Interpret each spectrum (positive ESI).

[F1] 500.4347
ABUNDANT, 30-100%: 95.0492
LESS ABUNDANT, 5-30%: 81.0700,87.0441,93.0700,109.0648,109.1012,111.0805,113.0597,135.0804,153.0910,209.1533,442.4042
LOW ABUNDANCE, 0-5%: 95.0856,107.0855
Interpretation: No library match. Formula: undetermined. Fragments with one fitting formula: 109.1012 C8H13+, 93.0700 C7H9+, 87.0441 C4H7O2+, 81.0700 C6H9+. tR 6.3 min.

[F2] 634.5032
ABUNDANT, 30-100%: 81.0701 [C6H9+],95.0855 [C7H11+],157.1014 [C12H13+],159.1172 [C12H15+],304.1900 [C18H26NO3+],393.3517,411.3622 [C29H47O+]
LESS ABUNDANT, 5-30%: 57.0704 [C4H9+],69.0703 [C5H9+],71.0858 [C5H11+],83.0857 [C6H11+],85.1013 [C6H13+],93.0699 [C7H9+],97.1012 [C7H13+],105.0697 [C8H9+],107.0857 [C8H11+],109.0648 [C7H9O+],109.1011 [C8H13+],119.0853 [C9H11+],121.1012,123.1170 [C9H15+],131.0856 [C10H11+],133.1012,135.1166,145.1012 [C11H13+],147.1170 [C11H15+],149.0963,151.1113 [C10H15O+],161.1320 [C12H17+],173.1328 [C13H17+],189.1122 [C9H17O4+],195.1018 [C11H15O3+],383.3689 [C28H47+],395.3672 [C29H47+],429.3729 [C29H49O2+],447.3480 [C28H47O4+]
Interpretation: Best ion formula, uncertain: C38H68NO6+. Confidence 0.63. tR 6.4 min.

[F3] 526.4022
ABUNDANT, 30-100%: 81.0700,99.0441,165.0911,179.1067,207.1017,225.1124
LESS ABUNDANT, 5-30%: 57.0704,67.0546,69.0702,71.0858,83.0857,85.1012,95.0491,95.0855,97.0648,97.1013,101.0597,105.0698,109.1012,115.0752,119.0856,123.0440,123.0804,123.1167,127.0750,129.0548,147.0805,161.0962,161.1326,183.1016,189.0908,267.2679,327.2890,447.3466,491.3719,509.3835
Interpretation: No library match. Ranked ion formulas (unconfirmed): C30H57NO4P+, score 0.13. Fragments with one fitting formula: 161.1326 C12H17+, 123.1167 C9H15+, 119.0856 C9H11+, 109.1012 C8H13+, 105.0698 C8H9+, 97.1013 C7H13+, 95.0855 C7H11+, 85.1012 C6H13+, 83.0857 C6H11+, 81.0700 C6H9+, 71.0858 C5H11+, 69.0702 C5H9+, 67.0546 C5H7+, 57.0704 C4H9+. tR 6.3 min.

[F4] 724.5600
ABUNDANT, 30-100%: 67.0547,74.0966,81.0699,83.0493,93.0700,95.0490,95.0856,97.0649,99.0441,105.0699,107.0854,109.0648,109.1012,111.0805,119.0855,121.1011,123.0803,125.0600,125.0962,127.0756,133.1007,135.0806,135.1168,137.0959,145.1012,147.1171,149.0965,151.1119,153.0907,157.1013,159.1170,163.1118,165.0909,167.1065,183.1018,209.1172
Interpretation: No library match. Formula: undetermined. Fragments with one fitting formula: 159.1170 C12H15+, 157.1013 C12H13+, 147.1171 C11H15+, 145.1012 C11H13+, 125.0600 C7H9O2+, 119.0855 C9H11+, 109.1012 C8H13+, 107.0854 C8H11+, 105.0699 C8H9+, 95.0856 C7H11+, 93.0700 C7H9+, 81.0699 C6H9+, 74.0966 C4H12N+, 67.0547 C5H7+. tR 6.3 min.

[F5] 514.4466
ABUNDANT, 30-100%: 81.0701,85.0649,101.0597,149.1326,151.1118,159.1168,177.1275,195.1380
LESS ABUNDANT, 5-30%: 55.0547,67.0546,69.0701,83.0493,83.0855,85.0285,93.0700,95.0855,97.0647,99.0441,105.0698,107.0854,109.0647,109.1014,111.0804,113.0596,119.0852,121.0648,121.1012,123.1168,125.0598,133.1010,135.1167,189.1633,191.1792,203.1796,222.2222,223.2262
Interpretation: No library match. Ranked ion formulas (unconfirmed): C30H60NO5+, score 0.77. Assuming C30H60NO5+: fragments: 222.2222 C15H28N+, 203.1796 C15H23+, 195.1380 C12H19O2+, 191.1792 C14H23+, 189.1633 C14H21+, 177.1275 C12H17O+, 159.1168 C12H15+, 151.1118 C10H15O+, 149.1326 C11H17+, 125.0598 C7H9O2+, 123.1168 C9H15+, 121.0648 C8H9O+, 119.0852 C9H11+, 113.0596 C6H9O2+, 111.0804 C7H11O+, 109.1014 C8H13+, 109.0647 C7H9O+, 107.0854 C8H11+, 105.0698 C8H9+, 101.0597 C5H9O2+, 99.0441 C5H7O2+, 97.0647 C6H9O+, 95.0855 C7H11+, 93.0700 C7H9+, 85.0649 C5H9O+, 85.0285 C4H5O2+, 83.0855 C6H11+, 83.0493 C5H7O+, 81.0701 C6H9+, 69.0701 C5H9+, 67.0546 C5H7+, 55.0547 C4H7+. tR 6.4 min.

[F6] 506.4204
ABUNDANT, 30-100%: 111.0440 [C6H7O2+],133.1011,161.0962 [C11H13O+],179.1067 [C11H15O2+]
LESS ABUNDANT, 5-30%: 69.0702 [C5H9+],81.0700 [C6H9+],93.0699 [C7H9+],95.0855 [C7H11+],97.0288 [C5H5O2+],99.0442 [C5H7O2+],105.0698 [C8H9+],107.0854 [C8H11+],109.1012 [C8H13+],119.0856 [C9H11+],121.1012,135.1169,143.0856 [C11H11+],147.1165 [C11H15+],151.1111 [C10H15O+],175.1118 [C12H15O+],193.1226 [C12H17O2+],234.2213 [C16H28N+],447.3464 [C28H47O4+ (loss of C3H9N)],490.3900 [C30H52NO4+ (loss of CH4)]
Interpretation: Best ion formula, uncertain: C31H56NO4+. Confidence 0.77. tR 6.4 min.

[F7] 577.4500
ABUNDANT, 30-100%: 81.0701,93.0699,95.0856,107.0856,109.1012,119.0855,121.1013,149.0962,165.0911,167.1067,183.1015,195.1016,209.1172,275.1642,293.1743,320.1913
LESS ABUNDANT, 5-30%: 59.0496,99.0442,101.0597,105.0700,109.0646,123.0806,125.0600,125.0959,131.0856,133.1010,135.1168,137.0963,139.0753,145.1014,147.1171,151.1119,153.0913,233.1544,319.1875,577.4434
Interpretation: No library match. Ranked ion formulas (unconfirmed): C32H65O6S+, score 0.09. Fragments with one fitting formula: 147.1171 C11H15+, 145.1014 C11H13+, 131.0856 C10H11+, 119.0855 C9H11+, 109.1012 C8H13+, 107.0856 C8H11+, 105.0700 C8H9+, 95.0856 C7H11+, 93.0699 C7H9+, 81.0701 C6H9+, 59.0496 C3H7O+. tR 6.4 min.

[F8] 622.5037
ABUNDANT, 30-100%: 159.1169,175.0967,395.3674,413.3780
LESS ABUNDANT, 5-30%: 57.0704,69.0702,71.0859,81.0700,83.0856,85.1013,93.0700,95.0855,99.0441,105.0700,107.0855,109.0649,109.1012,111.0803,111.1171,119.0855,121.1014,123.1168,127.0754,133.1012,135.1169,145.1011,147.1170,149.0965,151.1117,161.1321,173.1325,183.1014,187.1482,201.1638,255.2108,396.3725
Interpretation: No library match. Ranked ion formulas (unconfirmed): C37H68NO6+, score 0.59. The first would be C37H64O6 as [M+NH4]+. Assuming C37H68NO6+: assigned ions: 413.3780 C29H49O+, 255.2108 C19H27+, 201.1638 C15H21+, 187.1482 C14H19+, 183.1014 C10H15O3+, 175.0967 C8H15O4+, 173.1325 C13H17+, 161.1321 C12H17+, 159.1169 C12H15+, 151.1117 C10H15O+, 147.1170 C11H15+, 145.1011 C11H13+, 127.0754 C7H11O2+, 123.1168 C9H15+, 119.0855 C9H11+, 111.1171 C8H15+, 111.0803 C7H11O+, 109.1012 C8H13+, 109.0649 C7H9O+, 107.0855 C8H11+, 105.0700 C8H9+, 99.0441 C5H7O2+, 95.0855 C7H11+, 93.0700 C7H9+, 85.1013 C6H13+, 83.0856 C6H11+, 81.0700 C6H9+, 71.0859 C5H11+, 69.0702 C5H9+, 57.0704 C4H9+. tR 6.3 min.

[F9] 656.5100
ABUNDANT, 30-100%: 81.0700 [C6H9+],93.0699 [C7H9+],95.0492 [C6H7O+],95.0855 [C7H11+],99.0441 [C5H7O2+],107.0855 [C8H11+],109.0649 [C7H9O+],109.1012 [C8H13+],111.0805 [C7H11O+],119.0856 [C9H11+],121.1011,123.0804,149.0961,151.1119 [C10H15O+],153.0914 [C9H13O2+],165.0913 [C10H13O2+],167.1068 [C10H15O2+],183.1018 [C10H15O3+],291.1588 [C17H23O4+],309.1687 [C17H25O5+],401.2301
LESS ABUNDANT, 5-30%: 57.0703 [C4H9+],83.0492 [C5H7O+],83.0858 [C6H11+],85.0648 [C5H9O+],97.0648 [C6H9O+],101.0597 [C5H9O2+],125.0597 [C7H9O2+],125.0962,127.0754 [C7H11O2+],133.1010,135.0802,137.0961 [C9H13O+],163.1119 [C11H15O+],209.1178 [C12H17O3+],621.4717 [C37H65O7+ (loss of H2O + NH3)]
Interpretation: [M+NH4]+ of C37H66O8; a weak lead is Squamostatin-A, CCCCCCC(O)CCCC(O)C1CCC(C(O)CCC(O)C2CCC(CCCCCCCCCC3=CC(C)OC3=O)O2)O1 or something close to it. Class: Fatty Acyls. Confidence 0.51. tR 6.4 min.

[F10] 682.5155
ABUNDANT, 30-100%: 81.0700 [C6H9+],85.0761,93.0699 [C7H9+],95.0855 [C7H11+],99.0441 [C5H7O2+],105.0699 [C8H9+],107.0855 [C8H11+],109.0648 [C7H9O+],109.1013 [C8H13+],111.0805 [C7H11O+],119.0857 [C9H11+],121.1014,123.0805,125.0596 [C7H9O2+],125.0959,127.0753 [C7H11O2+],133.1011,135.0803,135.1165,137.0959 [C9H13O+],145.1010 [C11H13+],149.0962,151.0757 [C9H11O2+],151.1120 [C10H15O+],153.0909 [C9H13O2+],165.0909 [C10H13O2+],167.1069 [C10H15O2+],183.1017 [C10H15O3+],209.1172 [C12H17O3+]
LESS ABUNDANT, 5-30%: 95.0492 [C6H7O+],97.0648 [C6H9O+],139.0748 [C8H11O2+],147.1167 [C11H15+],159.1165 [C12H15+],193.1225 [C12H17O2+],195.1018 [C11H15O3+]
Interpretation: Best ion formula, uncertain: C39H73NO6P+. This ion alone may not settle the call. Confidence 0.63. tR 6.3 min.

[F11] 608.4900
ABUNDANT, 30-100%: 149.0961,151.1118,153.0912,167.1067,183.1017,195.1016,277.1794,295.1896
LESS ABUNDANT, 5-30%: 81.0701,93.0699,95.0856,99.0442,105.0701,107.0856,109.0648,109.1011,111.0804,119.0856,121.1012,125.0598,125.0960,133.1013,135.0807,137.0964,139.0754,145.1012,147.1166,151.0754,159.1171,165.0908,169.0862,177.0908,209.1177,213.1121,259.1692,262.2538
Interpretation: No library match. Ranked ion formulas (unconfirmed): C36H66NO6+, score 0.44. Fragments with one fitting formula: 159.1171 C12H15+, 147.1166 C11H15+, 145.1012 C11H13+, 137.0964 C9H13O+, 119.0856 C9H11+, 109.1011 C8H13+, 107.0856 C8H11+, 105.0701 C8H9+, 95.0856 C7H11+, 93.0699 C7H9+, 81.0701 C6H9+. tR 6.4 min.

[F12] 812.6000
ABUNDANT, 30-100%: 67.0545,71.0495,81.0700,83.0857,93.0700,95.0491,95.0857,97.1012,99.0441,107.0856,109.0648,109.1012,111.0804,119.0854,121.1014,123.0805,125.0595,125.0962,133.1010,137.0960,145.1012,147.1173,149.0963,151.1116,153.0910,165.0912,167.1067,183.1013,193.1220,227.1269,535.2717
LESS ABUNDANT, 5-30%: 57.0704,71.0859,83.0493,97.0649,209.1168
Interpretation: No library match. Formula: undetermined. Fragments with one fitting formula: 147.1173 C11H15+, 145.1012 C11H13+, 119.0854 C9H11+, 109.1012 C8H13+, 107.0856 C8H11+, 97.1012 C7H13+, 95.0857 C7H11+, 93.0700 C7H9+, 83.0857 C6H11+, 81.0700 C6H9+, 71.0859 C5H11+, 71.0495 C4H7O+, 67.0545 C5H7+, 57.0704 C4H9+. tR 6.3 min.

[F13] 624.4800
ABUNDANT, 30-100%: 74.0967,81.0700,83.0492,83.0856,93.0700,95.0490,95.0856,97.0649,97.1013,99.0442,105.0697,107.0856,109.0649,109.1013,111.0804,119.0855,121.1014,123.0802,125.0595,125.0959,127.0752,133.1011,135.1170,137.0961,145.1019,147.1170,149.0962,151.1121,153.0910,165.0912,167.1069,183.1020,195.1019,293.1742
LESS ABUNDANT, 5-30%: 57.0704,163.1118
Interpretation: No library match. Ranked ion formulas (unconfirmed): C36H66NO7+, score 0.23. Fragments with one fitting formula: 151.1121 C10H15O+, 147.1170 C11H15+, 145.1019 C11H13+, 119.0855 C9H11+, 109.1013 C8H13+, 107.0856 C8H11+, 105.0697 C8H9+, 97.1013 C7H13+, 95.0856 C7H11+, 93.0700 C7H9+, 83.0856 C6H11+, 81.0700 C6H9+, 74.0967 C4H12N+, 57.0704 C4H9+. tR 6.3 min.

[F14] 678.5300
ABUNDANT, 30-100%: 81.0700 [C6H9+],95.0856 [C7H11+],107.0855 [C8H11+],109.0649 [C7H9O+],119.0856 [C9H11+],121.1011,145.1008 [C11H13+],149.0963,183.1017 [C10H15O3+],209.1163 [C12H17O3+],361.2375 [C22H33O4+]
LESS ABUNDANT, 5-30%: 85.0761,93.0700 [C7H9+],97.0648 [C6H9O+],99.0442 [C5H7O2+],105.0699 [C8H9+],109.1010 [C8H13+],111.0805 [C7H11O+],123.0805,125.0597 [C7H9O2+],125.0961,133.1011,135.1165,137.0961 [C9H13O+],139.0754 [C8H11O2+],141.0909 [C8H13O2+],147.1165 [C11H15+],151.1119 [C10H15O+],153.0912 [C9H13O2+],159.1167 [C12H15+],163.1118 [C11H15O+],165.0910 [C10H13O2+],167.1065 [C10H15O2+],175.1114 [C12H15O+],267.1580 [C15H23O4+],343.2271 [C22H31O3+]
Interpretation: Likely formula C40H68O7 ([M+NH4]+, ion C40H72NO7+). Confidence 0.71. tR 6.4 min.

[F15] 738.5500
ABUNDANT, 30-100%: 81.0701 [C6H9+],93.0699 [C7H9+],95.0490 [C6H7O+],95.0854 [C7H11+],97.0648 [C6H9O+],99.0440 [C5H7O2+],105.0700 [C8H9+],107.0857 [C8H11+],109.0646 [C7H9O+],109.1011 [C8H13+],111.0803 [C7H11O+],119.0856 [C9H11+],121.1015,123.0806,123.1170 [C9H15+],125.0597 [C7H9O2+],125.0958,127.0753 [C7H11O2+],133.1011,135.0806,135.1167,137.0962 [C9H13O+],139.0754 [C8H11O2+],145.1009 [C11H13+],147.1168 [C11H15+],149.0961,151.1118 [C10H15O+],153.0910 [C9H13O2+],159.1161 [C12H15+],163.1120 [C11H15O+],165.0914 [C10H13O2+],167.1069 [C10H15O2+],175.1118 [C12H15O+],179.1071 [C11H15O2+],183.1016 [C10H15O3+],209.1172 [C12H17O3+]
Interpretation: Best ion formula, uncertain: C40H77NNaO9+. This ion alone may not settle the call. Confidence 0.60. tR 6.3 min.

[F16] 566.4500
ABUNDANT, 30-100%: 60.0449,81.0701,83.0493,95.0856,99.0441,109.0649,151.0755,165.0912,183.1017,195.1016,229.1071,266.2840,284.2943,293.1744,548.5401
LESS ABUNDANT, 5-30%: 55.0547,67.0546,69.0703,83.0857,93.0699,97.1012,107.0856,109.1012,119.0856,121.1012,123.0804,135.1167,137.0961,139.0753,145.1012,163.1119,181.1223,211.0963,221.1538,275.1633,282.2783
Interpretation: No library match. Formula: undetermined. Fragments with one fitting formula: 145.1012 C11H13+, 119.0856 C9H11+, 109.1012 C8H13+, 107.0856 C8H11+, 97.1012 C7H13+, 95.0856 C7H11+, 93.0699 C7H9+, 83.0857 C6H11+, 81.0701 C6H9+, 69.0703 C5H9+, 67.0546 C5H7+, 60.0449 C2H6NO+, 55.0547 C4H7+. tR 6.4 min.

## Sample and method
Organism or sample type: Homo sapiens
MS platform: Q Exactive
This injection: clinical group: healthy; method: C18 positive ESI, Q Exactive; material: feces; extract: ethanol-water (9:1)
Data set: Amerindians UrbanizationGradient
Repository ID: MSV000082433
